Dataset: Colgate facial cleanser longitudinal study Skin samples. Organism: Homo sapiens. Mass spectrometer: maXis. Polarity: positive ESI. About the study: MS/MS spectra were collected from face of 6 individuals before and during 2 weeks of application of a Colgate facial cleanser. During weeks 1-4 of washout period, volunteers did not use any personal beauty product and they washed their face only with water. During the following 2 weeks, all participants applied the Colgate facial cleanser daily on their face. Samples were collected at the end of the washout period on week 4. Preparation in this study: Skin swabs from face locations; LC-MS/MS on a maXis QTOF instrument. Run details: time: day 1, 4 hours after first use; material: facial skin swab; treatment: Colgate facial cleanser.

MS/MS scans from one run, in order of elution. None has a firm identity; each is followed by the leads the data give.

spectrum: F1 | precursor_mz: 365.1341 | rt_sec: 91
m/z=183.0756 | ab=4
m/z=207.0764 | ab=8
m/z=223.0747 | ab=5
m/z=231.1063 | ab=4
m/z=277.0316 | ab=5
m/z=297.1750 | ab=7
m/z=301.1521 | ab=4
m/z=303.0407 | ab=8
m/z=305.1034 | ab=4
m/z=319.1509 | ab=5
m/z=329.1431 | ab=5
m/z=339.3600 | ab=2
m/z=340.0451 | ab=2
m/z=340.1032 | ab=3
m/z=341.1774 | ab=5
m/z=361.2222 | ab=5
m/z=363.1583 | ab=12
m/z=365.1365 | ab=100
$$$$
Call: Ion formula probably C20H22NaO5+. This ion alone may not settle the call.

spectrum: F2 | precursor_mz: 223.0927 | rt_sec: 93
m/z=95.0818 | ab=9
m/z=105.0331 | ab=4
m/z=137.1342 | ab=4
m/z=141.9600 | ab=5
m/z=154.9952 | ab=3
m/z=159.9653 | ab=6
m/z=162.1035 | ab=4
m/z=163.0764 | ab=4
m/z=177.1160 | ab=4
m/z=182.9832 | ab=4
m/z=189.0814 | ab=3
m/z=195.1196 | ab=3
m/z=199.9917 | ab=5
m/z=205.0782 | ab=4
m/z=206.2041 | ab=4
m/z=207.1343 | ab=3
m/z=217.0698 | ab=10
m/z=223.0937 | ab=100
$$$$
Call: Ion formula probably C10H16NaO4+. A better scan would help confirm this.

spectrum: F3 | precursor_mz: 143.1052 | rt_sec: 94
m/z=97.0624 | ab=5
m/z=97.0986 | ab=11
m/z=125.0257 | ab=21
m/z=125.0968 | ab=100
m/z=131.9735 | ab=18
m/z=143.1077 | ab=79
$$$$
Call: Ion formula probably C8H15O2+. A better scan would help confirm this. Estimated probability 0.82.
Peak formulas, by exact mass: 125.0968 = C8H13O+ (loss of H2O) | 143.1077 = C8H15O2+ precursor

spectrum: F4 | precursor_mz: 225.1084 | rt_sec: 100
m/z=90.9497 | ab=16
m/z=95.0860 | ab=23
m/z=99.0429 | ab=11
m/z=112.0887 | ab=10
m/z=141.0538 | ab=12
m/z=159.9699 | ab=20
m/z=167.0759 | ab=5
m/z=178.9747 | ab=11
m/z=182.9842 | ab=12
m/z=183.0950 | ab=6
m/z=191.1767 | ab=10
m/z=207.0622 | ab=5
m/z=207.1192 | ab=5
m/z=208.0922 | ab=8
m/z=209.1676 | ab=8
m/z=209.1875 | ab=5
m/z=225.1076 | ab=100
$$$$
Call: Composition C10H18NaO4+; not identified further. A better scan would help confirm this.

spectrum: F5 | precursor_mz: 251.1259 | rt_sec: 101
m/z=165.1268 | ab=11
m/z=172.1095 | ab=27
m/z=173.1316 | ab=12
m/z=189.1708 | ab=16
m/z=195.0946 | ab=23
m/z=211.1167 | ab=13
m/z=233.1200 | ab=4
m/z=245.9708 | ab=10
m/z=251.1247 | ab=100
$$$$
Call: Ion formula probably C12H20NaO4+. A better scan would help confirm this.

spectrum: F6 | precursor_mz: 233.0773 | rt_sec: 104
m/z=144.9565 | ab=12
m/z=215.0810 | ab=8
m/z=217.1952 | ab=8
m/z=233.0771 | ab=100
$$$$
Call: Ion formula probably C11H14NaO4+. A better scan would help confirm this.

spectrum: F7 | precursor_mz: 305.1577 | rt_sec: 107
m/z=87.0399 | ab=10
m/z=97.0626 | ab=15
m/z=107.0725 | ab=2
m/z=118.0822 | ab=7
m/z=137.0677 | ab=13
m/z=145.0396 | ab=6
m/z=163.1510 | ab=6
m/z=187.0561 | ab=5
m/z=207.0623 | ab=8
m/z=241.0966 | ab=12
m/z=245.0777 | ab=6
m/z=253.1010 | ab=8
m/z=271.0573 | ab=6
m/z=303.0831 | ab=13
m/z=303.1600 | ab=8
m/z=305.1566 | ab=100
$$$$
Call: Ion formula probably C12H26NaO7+. This ion alone may not settle the call.

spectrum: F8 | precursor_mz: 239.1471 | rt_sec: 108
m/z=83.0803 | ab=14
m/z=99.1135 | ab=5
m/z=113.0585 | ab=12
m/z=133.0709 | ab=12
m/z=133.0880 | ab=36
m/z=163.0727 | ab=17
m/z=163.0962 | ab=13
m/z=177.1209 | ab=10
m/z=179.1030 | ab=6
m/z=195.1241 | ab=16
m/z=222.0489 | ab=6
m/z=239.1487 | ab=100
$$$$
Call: Composition C10H23O6+; not identified further. A better scan would help confirm this.
